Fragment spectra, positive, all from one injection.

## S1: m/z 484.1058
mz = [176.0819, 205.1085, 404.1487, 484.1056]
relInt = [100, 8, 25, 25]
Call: Precursor loses SO3 to 404.1487. CE 25.

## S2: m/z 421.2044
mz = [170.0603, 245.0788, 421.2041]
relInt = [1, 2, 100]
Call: Tentative composition C17H34NaO10+. Another ion of the same compound would help confirm this. CE 15.

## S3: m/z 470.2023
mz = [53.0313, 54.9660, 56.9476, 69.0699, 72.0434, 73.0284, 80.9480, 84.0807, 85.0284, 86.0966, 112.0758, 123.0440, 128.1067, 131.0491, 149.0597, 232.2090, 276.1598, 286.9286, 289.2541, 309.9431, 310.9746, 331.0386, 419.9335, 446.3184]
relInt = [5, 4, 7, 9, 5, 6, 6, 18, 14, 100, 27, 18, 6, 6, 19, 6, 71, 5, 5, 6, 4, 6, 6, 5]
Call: Likely formula C22H31NO10 ([M+H]+, ion C22H32NO10+). CE 50.
Fragment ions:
- 276.1598: C16H22NO3+
- 149.0597: C9H9O2+
- 131.0491: C9H7O+
- 128.1067: C7H14NO+
- 123.0440: C7H7O2+
- 112.0758: C6H10NO+
- 86.0966: C5H12N+
- 85.0284: C4H5O2+
- 84.0807: C5H10N+
- 73.0284: C3H5O2+
- 69.0699: C5H9+

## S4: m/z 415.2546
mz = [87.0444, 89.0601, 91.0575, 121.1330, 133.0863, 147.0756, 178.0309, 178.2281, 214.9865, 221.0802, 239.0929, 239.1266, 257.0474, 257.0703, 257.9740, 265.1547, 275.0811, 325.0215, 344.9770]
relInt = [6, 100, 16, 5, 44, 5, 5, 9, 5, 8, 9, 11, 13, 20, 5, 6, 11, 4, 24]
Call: Likely Nonaethylene glycol, OCCOCCOCCOCCOCCOCCOCCOCCOCCO (C18H38O10, [M+H]+). CE 30.
Fragment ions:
- 221.0802: C12H13O4+
- 133.0863: C6H13O3+
- 89.0601: C4H9O2+
- 87.0444: C4H7O2+
Ranked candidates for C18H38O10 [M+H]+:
- Nonaethylene glycol, OCCOCCOCCOCCOCCOCCOCCOCCOCCO 0.83
- something else 0.17

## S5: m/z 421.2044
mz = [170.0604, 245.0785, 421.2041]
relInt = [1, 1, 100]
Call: Tentative composition C17H34NaO10+. Another ion of the same compound would help confirm this. CE 10.

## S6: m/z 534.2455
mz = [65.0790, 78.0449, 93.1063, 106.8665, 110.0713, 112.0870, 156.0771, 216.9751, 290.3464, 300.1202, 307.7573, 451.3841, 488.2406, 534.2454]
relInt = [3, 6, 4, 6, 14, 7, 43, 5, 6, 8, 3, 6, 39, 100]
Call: Precursor loses CH2O2 to 488.2406. Candidate ion formulas, none certain: C26H36N3O9+ (55% of fragment height). The first would be C26H35N3O9 as [M+H]+. Under C26H36N3O9+: main product ions: 488.2406 C25H34N3O7+, 300.1202 C12H18N3O6+, 156.0771 C6H10N3O2+, 112.0870 C5H10N3+, 110.0713 C5H8N3+. CE 30.

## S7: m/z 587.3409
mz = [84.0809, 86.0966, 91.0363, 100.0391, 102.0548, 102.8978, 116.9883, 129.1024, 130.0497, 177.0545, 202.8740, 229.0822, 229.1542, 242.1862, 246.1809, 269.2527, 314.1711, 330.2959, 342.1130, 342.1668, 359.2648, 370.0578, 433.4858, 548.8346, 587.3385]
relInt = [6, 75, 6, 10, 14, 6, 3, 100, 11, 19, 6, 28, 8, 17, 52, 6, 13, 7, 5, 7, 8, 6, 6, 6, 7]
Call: By mass alone: 130.0497 C5H8NO3+, 129.1024 C6H13N2O+, 102.0548 C4H8NO2+, 100.0391 C4H6NO2+, 86.0966 C5H12N+, 84.0809 C5H10N+. Commonly read as 86.0966 (leucine or isoleucine immonium), though other structures fit. Candidate ion formulas, none certain: C26H47N6O9+ (81% of fragment height). CE 30.

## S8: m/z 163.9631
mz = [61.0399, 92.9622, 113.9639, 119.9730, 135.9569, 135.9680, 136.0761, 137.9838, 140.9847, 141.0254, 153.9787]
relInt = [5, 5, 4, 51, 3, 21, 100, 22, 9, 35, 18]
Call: Precursor loses CO to 135.9680, CO2 to 119.9730. CE 20.

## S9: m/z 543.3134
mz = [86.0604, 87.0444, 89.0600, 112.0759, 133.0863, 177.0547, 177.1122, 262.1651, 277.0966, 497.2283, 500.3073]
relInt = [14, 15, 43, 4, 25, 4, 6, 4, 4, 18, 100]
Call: Precursor loses HNCO to 500.3073. By mass alone: 133.0863 C6H13O3+, 89.0600 C4H9O2+, 87.0444 C4H7O2+, 86.0604 C4H8NO+. Commonly read as 133.0863 (polyethylene glycol unit), 89.0600 (polyethylene glycol unit), though other structures fit. Candidate ion formulas, none certain: C23H47N2O12+ (73% of fragment height). CE 30.

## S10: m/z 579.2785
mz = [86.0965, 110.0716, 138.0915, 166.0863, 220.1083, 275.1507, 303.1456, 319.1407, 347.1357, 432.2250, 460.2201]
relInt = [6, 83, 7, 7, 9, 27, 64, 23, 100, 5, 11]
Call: Tentative composition C26H39N6O9+. CE 30.
Fragment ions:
- 460.2201: C22H30N5O6+
- 432.2250: C21H30N5O5+
- 347.1357: C16H19N4O5+
- 319.1407: C15H19N4O4+
- 303.1456: C15H19N4O3+
- 275.1507: C14H19N4O2+
- 220.1083: C11H14N3O2+
- 166.0863: C9H12NO2+
- 138.0915: C8H12NO+
- 110.0716: C5H8N3+
- 86.0965: C5H12N+

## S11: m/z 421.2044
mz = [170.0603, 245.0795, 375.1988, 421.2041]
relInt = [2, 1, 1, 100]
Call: Tentative composition C17H34NaO10+. Another ion of the same compound would help confirm this. CE 30.

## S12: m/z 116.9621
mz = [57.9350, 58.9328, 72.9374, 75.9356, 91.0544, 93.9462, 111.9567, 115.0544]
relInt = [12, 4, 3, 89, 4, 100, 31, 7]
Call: Likely inorganic or metal-containing ion. CE 30.

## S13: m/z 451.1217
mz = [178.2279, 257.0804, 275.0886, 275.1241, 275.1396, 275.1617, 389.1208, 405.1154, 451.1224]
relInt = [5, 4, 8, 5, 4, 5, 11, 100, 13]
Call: Likely formula C19H24O11 ([M+Na]+, ion C19H24NaO11+). Another ion of the same compound would help confirm this. CE 30.
Fragment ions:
- 451.1224: precursor
- 405.1154: C18H22NaO9+
- 389.1208: C18H22NaO8+
- 275.0886: C13H16NaO5+

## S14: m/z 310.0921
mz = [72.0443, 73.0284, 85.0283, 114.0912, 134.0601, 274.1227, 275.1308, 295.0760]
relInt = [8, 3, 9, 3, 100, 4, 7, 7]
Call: Likely formula C14H15NO7 ([M+H]+, ion C14H16NO7+). CE 40.
Fragment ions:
- 134.0601: C8H8NO+
- 85.0283: C4H5O2+
- 72.0443: C3H6NO+
Ranked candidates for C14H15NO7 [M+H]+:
- O=C(Oc1c[nH]c2ccccc12)C1OC(O)(CO)C(O)C1O 0.28
- Indoxyl-beta-glucuronide, O=C(O)C1OC(Oc2c[nH]c3ccccc23)C(O)C(O)C1O 0.14
- something else 0.58

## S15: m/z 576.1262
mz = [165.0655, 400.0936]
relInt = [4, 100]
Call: Precursor loses C6H8O6 to 400.0936. Candidate ion formulas, none certain: C29H26N3O6S2+ (65% of fragment height). CE 30.

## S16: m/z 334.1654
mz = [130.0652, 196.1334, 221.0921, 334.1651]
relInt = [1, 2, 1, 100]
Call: Tentative composition C18H24NO5+. CE 10.
Fragment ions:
- 334.1651: precursor
- 196.1334: C11H18NO2+
- 130.0652: C9H8N+

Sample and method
Study organism: Homo sapiens
Project: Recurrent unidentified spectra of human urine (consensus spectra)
